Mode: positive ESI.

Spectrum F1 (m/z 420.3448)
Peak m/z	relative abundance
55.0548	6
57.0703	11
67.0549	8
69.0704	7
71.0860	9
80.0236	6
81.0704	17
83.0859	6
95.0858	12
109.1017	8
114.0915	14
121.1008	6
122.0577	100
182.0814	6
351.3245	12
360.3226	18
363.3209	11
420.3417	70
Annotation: Fragments with one fitting formula: 114.0915 C6H12NO+, 109.1017 C8H13+, 95.0858 C7H11+, 83.0859 C6H11+, 81.0704 C6H9+, 71.0860 C5H11+, 69.0704 C5H9+, 67.0549 C5H7+, 57.0703 C4H9+, 55.0548 C4H7+.

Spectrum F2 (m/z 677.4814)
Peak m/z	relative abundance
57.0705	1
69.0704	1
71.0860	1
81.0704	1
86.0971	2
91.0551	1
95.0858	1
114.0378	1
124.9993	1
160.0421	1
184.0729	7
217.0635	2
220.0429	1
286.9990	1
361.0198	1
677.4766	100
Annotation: Fragments with one fitting formula: 95.0858 C7H11+, 91.0551 C7H7+, 86.0971 C5H12N+, 81.0704 C6H9+, 71.0860 C5H11+, 69.0704 C5H9+, 57.0705 C4H9+.

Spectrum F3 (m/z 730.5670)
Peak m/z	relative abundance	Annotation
55.0548	2
57.0340	7	C3H5O+
57.0705	73	C4H9+
59.0497	63	C3H7O+
69.0704	5	C5H9+
71.0861	100	C5H11+
72.0892	2
83.0860	3
89.0598	11	C4H9O2+
97.1012	4
113.1332	4
117.0917	13	C6H13O2+
133.0860	3
184.0731	2
Annotation: Likely formula C37H76O12 ([M+NH4]+, ion C37H80NO12+). Likely class: Organooxygen compounds. Confidence 0.83.
Chance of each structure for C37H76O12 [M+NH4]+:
  CCCCCCCCOCC(C)OCC(C)OCC(C)OCC(C)OCC(C)OCC(C)OCC(C)OCCOCCOCCOCCO (in silico) 13%
  something else 87%

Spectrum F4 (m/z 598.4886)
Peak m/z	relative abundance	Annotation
55.0547	3
57.0343	7	C3H5O+
57.0705	68	C4H9+
59.0496	89	C3H7O+
69.0704	6	C5H9+
71.0859	100	C5H11+
72.0893	3
81.0705	4
83.0857	4
97.1020	4	C7H13+
101.0964	4
103.0754	3
104.1075	4
113.1332	5	C8H17+
114.0661	6
115.0759	3
117.0912	15	C6H13O2+
133.1010	2
Annotation: Likely formula C31H64O9 ([M+NH4]+, ion C31H68NO9+). Likely class: Organooxygen compounds. Confidence 0.89.

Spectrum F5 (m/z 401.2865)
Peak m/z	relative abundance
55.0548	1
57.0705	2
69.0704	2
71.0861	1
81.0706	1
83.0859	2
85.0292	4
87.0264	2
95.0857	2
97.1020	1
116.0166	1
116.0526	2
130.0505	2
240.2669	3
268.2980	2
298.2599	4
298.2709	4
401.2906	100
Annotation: Fragments with one fitting formula: 130.0505 C5H8NO3+, 97.1020 C7H13+, 95.0857 C7H11+, 85.0292 C4H5O2+, 83.0859 C6H11+, 81.0706 C6H9+, 71.0861 C5H11+, 69.0704 C5H9+, 57.0705 C4H9+, 55.0548 C4H7+.

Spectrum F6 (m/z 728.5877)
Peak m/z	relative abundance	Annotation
57.0340	4
57.0705	38	C4H9+
59.0496	38	C3H7O+
60.0565	2
69.0703	4	C5H9+
71.0860	49	C5H11+
73.0475	3
83.0857	3
91.0579	2
97.1019	3
113.1333	2
114.0666	100
115.0697	2
117.0915	8	C6H13O2+
133.1004	6
184.0731	5
344.2637	6
Annotation: Likely formula C38H78O11 ([M+NH4]+, ion C38H82NO11+). Likely class: Organooxygen compounds. This scan alone may not settle the call. Confidence 0.85.
Chance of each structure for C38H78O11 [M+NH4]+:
  CCCCCCCCOC(C)COC(C)COC(C)COC(C)COC(C)COC(C)COC(C)COC(C)COC(C)COC(C)CO 11%
  CCCCCCCCOCC(C)OCC(C)OCC(C)OCC(C)OCC(C)OCC(C)OCC(C)OCC(C)OCC(C)OCC(C)O (in silico) 7%
  something else 82%

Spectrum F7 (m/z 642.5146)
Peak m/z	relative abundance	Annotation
55.0548	3
57.0340	7	C3H5O+
57.0705	70	C4H9+
59.0496	71	C3H7O+
69.0704	4
71.0860	100	C5H11+
72.0893	2
83.0858	3
89.0598	6	C4H9O2+
97.1020	4	C7H13+
101.0967	3
113.1332	5	C8H17+
117.0914	14	C6H13O2+
Annotation: Likely formula C33H68O10 ([M+NH4]+, ion C33H72NO10+). Likely class: Organooxygen compounds. Confidence 0.90.
Chance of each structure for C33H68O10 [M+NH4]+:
  CCCCCCCCOCC(C)OCC(C)OCC(C)OCC(C)OCC(C)OCC(C)OCC(C)OCCOCCO (in silico) 15%
  something else 85%

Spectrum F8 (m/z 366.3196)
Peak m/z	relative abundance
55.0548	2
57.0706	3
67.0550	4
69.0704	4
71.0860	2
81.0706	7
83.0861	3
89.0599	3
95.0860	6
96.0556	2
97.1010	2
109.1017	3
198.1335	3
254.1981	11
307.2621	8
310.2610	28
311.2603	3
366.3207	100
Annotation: Fragments with one fitting formula: 109.1017 C8H13+, 97.1010 C7H13+, 96.0556 C4H6N3+, 95.0860 C7H11+, 89.0599 C4H9O2+, 83.0861 C6H11+, 81.0706 C6H9+, 71.0860 C5H11+, 69.0704 C5H9+, 67.0550 C5H7+, 57.0706 C4H9+, 55.0548 C4H7+.

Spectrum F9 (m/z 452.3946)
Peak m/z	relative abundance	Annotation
57.0707	18	C4H9+
59.0501	5	C3H7O+
69.0710	3
71.0863	18	C5H11+
74.0975	3
81.0704	4
83.0867	4	C6H11+
84.0817	3
85.1019	10	C6H13+
89.0602	100
95.0868	4	C7H11+
133.0853	38
151.0980	3
177.1125	7
239.1502	10	C10H23O6+
280.3008	12
336.3632	8	C23H46N+
340.3186	26
Annotation: Tentatively CCCCCCCCCCCCCCOCCOCCOCCOCCOCCO or a related isomer (C24H50O6, [M+NH4]+). Likely class: Organooxygen compounds. Confidence 0.51.
Chance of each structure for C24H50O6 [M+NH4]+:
  CCCCCCCCCCCCCCOCCOCCOCCOCCOCCO 51%
  something else 49%

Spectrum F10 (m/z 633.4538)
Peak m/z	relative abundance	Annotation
57.0705	1	C4H9+
71.0860	1	C5H11+
89.0597	1	C4H9O2+
91.0550	2	C7H7+
105.0698	1	C8H9+
109.0319	1
121.0679	1
127.0757	1	C7H11O2+
133.1008	10	C10H13+
134.1053	2
137.0627	1
147.0805	1	C10H11O+
149.0983	1
153.0914	1	C9H13O2+
184.0731	1
283.1701	1	C19H23O2+
284.1754	1
633.4608	100	C32H66NaO10+ (precursor)
Annotation: Likely formula C32H66O10 ([M+Na]+, ion C32H66NaO10+). Likely class: Organooxygen compounds. This ion alone may not settle the call. Confidence 0.89.

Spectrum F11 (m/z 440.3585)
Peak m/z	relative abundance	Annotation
57.0704	41	C4H9+
59.0501	6	C3H7O+
69.0704	6	C5H9+
71.0859	34	C5H11+
73.0656	7	C4H9O+
74.0606	4
81.0704	4	C6H9+
83.0859	7	C6H11+
85.1015	27	C6H13+
87.0447	4
89.0606	100	C4H9O2+
95.0858	4
104.1076	4
117.0916	4
133.0858	32	C6H13O3+
177.1133	5	C8H17O4+
385.2292	4
399.2362	5
Annotation: Tentatively CCCCCCCCCCOCCOCCOCCOCCOCCOCCO or a related isomer (C22H46O7, [M+NH4]+). Confidence 0.58.
Chance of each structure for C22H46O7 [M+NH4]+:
  CCCCCCCCCCOCCOCCOCCOCCOCCOCCO 58%
  something else 42%

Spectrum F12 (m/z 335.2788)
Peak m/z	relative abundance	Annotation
55.0548	3
57.0705	39	C4H9+
67.0549	10	C5H7+
69.0705	5	C5H9+
71.0860	36	C5H11+
73.0656	4	C4H9O+
81.0704	17	C6H9+
83.0860	6	C6H11+
85.1015	31	C6H13+
89.0607	100
95.0858	16	C7H11+
97.1022	3
107.0701	4
109.1018	10	C8H13+
121.1005	4
123.1167	4	C9H15+
133.0859	20
195.1234	4
Annotation: Tentatively 2-[2-[2-(2-decoxyethoxy)ethoxy]ethoxy]ethanol, CCCCCCCCCCOCCOCCOCCOCCO or a related isomer (C18H38O5, [M+H]+). Likely class: Organooxygen compounds. Confidence 0.66.
Chance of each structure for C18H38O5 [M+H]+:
  2-[2-[2-(2-decoxyethoxy)ethoxy]ethoxy]ethanol, CCCCCCCCCCOCCOCCOCCOCCO 66%
  something else 34%

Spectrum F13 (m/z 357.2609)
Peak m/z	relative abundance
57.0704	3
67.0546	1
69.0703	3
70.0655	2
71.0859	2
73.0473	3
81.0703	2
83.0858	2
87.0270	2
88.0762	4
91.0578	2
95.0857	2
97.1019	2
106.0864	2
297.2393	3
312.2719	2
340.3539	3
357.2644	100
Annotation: Fragments with one fitting formula: 106.0864 C4H12NO2+, 97.1019 C7H13+, 95.0857 C7H11+, 88.0762 C4H10NO+, 83.0858 C6H11+, 81.0703 C6H9+, 71.0859 C5H11+, 70.0655 C4H8N+, 69.0703 C5H9+, 67.0546 C5H7+, 57.0704 C4H9+. Often a marker: 70.0655 (proline immonium); isomers are possible.

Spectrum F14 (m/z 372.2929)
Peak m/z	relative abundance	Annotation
55.0549	36	C4H7+
57.0706	35	C4H9+
58.9957	27	C2H3S+
67.0550	29	C5H7+
69.0705	56	C5H9+
71.0861	23	C5H11+
76.0221	35	C2H6NS+
81.0706	51	C6H9+
83.0860	53	C6H11+
87.0265	51	C4H7S+
95.0859	51	C7H11+
97.1011	42	C7H13+
101.0424	24	C5H9S+
109.1018	27	C8H13+
116.0528	19	C5H10NS+
268.2986	100
326.2859	55
372.2935	72	C21H42NO2S+ (precursor)
Annotation: Likely formula C21H41NO2S ([M+H]+, ion C21H42NO2S+). Likely class: Carboxylic acids and derivatives. Confidence 0.92.
Chance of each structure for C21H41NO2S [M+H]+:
  CCCCCCCCCCCCCCCCCC1NC(C(=O)O)CS1 (in silico) 20%
  something else 80%

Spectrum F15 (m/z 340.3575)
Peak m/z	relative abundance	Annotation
57.0705	17	C4H9+
67.0549	3	C5H7+
69.0703	6	C5H9+
71.0500	4	C4H7O+
71.0861	13	C5H11+
81.0704	4	C6H9+
83.0860	5	C6H11+
85.0291	14
85.1015	7	C6H13+
88.0764	37	C4H10NO+
91.0582	4
95.0859	6	C7H11+
97.1012	3	C7H13+
280.3022	4
281.2462	9
298.3088	5
299.3128	5
340.3604	100	C22H46NO+ (precursor)
Annotation: Likely formula C22H45NO ([M+H]+, ion C22H46NO+). Confidence 0.84.

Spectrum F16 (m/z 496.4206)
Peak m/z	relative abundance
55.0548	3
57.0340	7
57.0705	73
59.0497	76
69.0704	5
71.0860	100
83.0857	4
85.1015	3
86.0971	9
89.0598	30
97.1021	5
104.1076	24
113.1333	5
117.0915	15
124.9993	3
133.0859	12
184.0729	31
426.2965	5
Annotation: Fragments with one fitting formula: 117.0915 C6H13O2+, 104.1076 C5H14NO+, 89.0598 C4H9O2+, 86.0971 C5H12N+, 71.0860 C5H11+, 59.0497 C3H7O+, 57.0705 C4H9+, 57.0340 C3H5O+. Often a marker: 104.1076 (choline), 89.0598 (polyethylene glycol unit); isomers are possible.

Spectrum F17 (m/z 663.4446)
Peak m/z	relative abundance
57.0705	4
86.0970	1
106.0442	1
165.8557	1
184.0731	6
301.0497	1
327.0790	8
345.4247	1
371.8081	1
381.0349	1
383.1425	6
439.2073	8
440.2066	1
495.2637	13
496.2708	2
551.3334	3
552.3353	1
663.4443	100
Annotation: Fragments with one fitting formula: 86.0970 C5H12N+, 57.0705 C4H9+.

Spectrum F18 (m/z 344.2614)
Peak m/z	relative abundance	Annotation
55.0548	35	C4H7+
57.0706	24	C4H9+
58.9956	28	C2H3S+
67.0550	29	C5H7+
69.0704	59	C5H9+
76.0221	37	C2H6NS+
81.0705	49	C6H9+
83.0860	54	C6H11+
86.9908	18	C3H3OS+
87.0265	54	C4H7S+
95.0859	49	C7H11+
97.1012	29	C7H13+
101.0423	26	C5H9S+
109.1018	27	C8H13+
116.0526	17	C5H10NS+
240.2670	100
298.2547	57
344.2628	72	C19H38NO2S+ (precursor)
Annotation: Likely formula C19H37NO2S ([M+H]+, ion C19H38NO2S+). Likely class: Carboxylic acids and derivatives. Confidence 0.98.
Chance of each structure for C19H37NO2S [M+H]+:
  CCCCCCCCCCCCCCCC1NC(C(=O)O)CS1 (in silico) 21%
  something else 79%

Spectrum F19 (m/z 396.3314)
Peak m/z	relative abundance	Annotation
57.0706	31	C4H9+
59.0496	3
69.0703	4	C5H9+
71.0861	30	C5H11+
73.0658	6	C4H9O+
81.0704	2
83.0860	5	C6H11+
85.1016	30	C6H13+
89.0599	100	C4H9O2+
95.0858	3
97.1010	3
99.1174	2
130.0869	2
133.0862	32	C6H13O3+
151.0961	3
177.1108	3
239.1473	4
301.0441	2
Annotation: Tentatively 2-[2-[2-[2-(2-decoxyethoxy)ethoxy]ethoxy]ethoxy]ethanol, CCCCCCCCCCOCCOCCOCCOCCOCCO or a related isomer (C20H42O6, [M+NH4]+). Likely class: Organooxygen compounds. Confidence 0.52.
Chance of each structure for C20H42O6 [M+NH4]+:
  2-[2-[2-[2-(2-decoxyethoxy)ethoxy]ethoxy]ethoxy]ethanol, CCCCCCCCCCOCCOCCOCCOCCOCCO 34%
  something else 66%

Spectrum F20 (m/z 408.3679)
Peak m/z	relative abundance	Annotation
57.0344	9	C3H5O+
57.0704	63	C4H9+
59.0500	54	C3H7O+
69.0700	11	C5H9+
71.0859	58	C5H11+
73.0656	5	C4H9O+
74.0968	9
81.0195	9	CH5O4+
81.0704	6	C6H9+
83.0859	8	C6H11+
85.1014	49	C6H13+
89.0605	100
109.1017	6	C8H13+
117.0912	14	C6H13O2+
133.0858	30
195.1226	23	C8H19O5+
351.3228	6
381.3305	8
Annotation: Tentatively 2-[2-[2-(2-tetradecoxyethoxy)ethoxy]ethoxy]ethanol, CCCCCCCCCCCCCCOCCOCCOCCOCCO or a related isomer (C22H46O5, [M+NH4]+). Likely class: Organooxygen compounds. Confidence 0.57.
Chance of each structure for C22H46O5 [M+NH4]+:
  2-[2-[2-(2-tetradecoxyethoxy)ethoxy]ethoxy]ethanol, CCCCCCCCCCCCCCOCCOCCOCCOCCO 57%
  something else 43%

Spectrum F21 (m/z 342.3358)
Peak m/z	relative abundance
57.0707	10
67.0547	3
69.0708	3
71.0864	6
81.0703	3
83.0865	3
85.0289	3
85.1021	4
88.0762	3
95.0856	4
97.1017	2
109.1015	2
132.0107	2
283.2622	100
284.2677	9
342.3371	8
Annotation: Composition C21H44NO2+; not identified further.

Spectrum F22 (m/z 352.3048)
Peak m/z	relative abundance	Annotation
57.0705	34	C4H9+
69.0705	9	C5H9+
71.0861	34	C5H11+
81.0704	5	C6H9+
83.0861	8	C6H11+
85.1016	28	C6H13+
89.0599	100
95.0859	6	C7H11+
97.1014	5	C7H13+
107.0706	5	C4H11O3+
109.1020	4	C8H13+
133.0861	30
165.9775	15
177.1110	4
183.9875	17
195.1234	11	C8H19O5+
239.1986	9
295.2577	15
Annotation: Tentatively 2-[2-[2-(2-decoxyethoxy)ethoxy]ethoxy]ethanol, CCCCCCCCCCOCCOCCOCCOCCO or a related isomer (C18H38O5, [M+NH4]+). Likely class: Organooxygen compounds. Confidence 0.55.
Chance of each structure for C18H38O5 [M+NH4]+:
  2-[2-[2-(2-decoxyethoxy)ethoxy]ethoxy]ethanol, CCCCCCCCCCOCCOCCOCCOCCO 55%
  2-[2-[2-[2-(8-methylnonoxy)ethoxy]ethoxy]ethoxy]ethanol, CC(C)CCCCCCCOCCOCCOCCOCCO 8%
  something else 37%

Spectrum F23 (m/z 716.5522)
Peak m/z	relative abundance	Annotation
57.0339	7	C3H5O+
57.0705	73	C4H9+
59.0496	63	C3H7O+
69.0703	4	C5H9+
71.0860	100	C5H11+
72.0892	2
83.0859	4
87.0447	2
89.0606	16	C4H9O2+
97.1020	4
113.1332	5	C8H17+
117.0914	12	C6H13O2+
133.0854	7
184.0731	2
Annotation: Likely formula C36H74O12 ([M+NH4]+, ion C36H78NO12+). Confidence 0.76.
Chance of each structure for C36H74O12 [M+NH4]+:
  CCCCCCCCOCC(C)OCC(C)OCC(C)OCC(C)OCC(C)OCC(C)OCCOCCOCCOCCOCCO (in silico) 15%
  something else 85%

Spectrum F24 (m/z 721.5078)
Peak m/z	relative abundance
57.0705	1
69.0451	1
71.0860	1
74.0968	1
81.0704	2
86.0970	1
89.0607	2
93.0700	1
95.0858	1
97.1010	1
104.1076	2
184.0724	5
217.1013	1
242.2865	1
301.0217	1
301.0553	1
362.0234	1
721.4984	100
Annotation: Fragments with one fitting formula: 104.1076 C5H14NO+, 97.1010 C7H13+, 95.0858 C7H11+, 93.0700 C7H9+, 89.0607 C4H9O2+, 86.0970 C5H12N+, 81.0704 C6H9+, 74.0968 C4H12N+, 71.0860 C5H11+, 69.0451 C3H5N2+, 57.0705 C4H9+. Often a marker: 104.1076 (choline), 89.0607 (polyethylene glycol unit); isomers are possible.

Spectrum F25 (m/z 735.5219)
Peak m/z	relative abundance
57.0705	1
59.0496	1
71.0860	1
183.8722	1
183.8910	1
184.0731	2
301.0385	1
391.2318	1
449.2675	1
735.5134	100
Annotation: Fragments with one fitting formula: 71.0860 C5H11+, 59.0496 C3H7O+, 57.0705 C4H9+.

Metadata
Organism listed for the study: Rattus norvegicus
MS platform: Thermo Q Exactive HF-X Orbitrap
This injection: method: positive ion mode, reversed phase HSS T3; material: Rat H9C2 cell line; chromatography: Reversed phase; ACQUITY UPLC HSS T3 (100 x 2.1mm,1.8um)
Data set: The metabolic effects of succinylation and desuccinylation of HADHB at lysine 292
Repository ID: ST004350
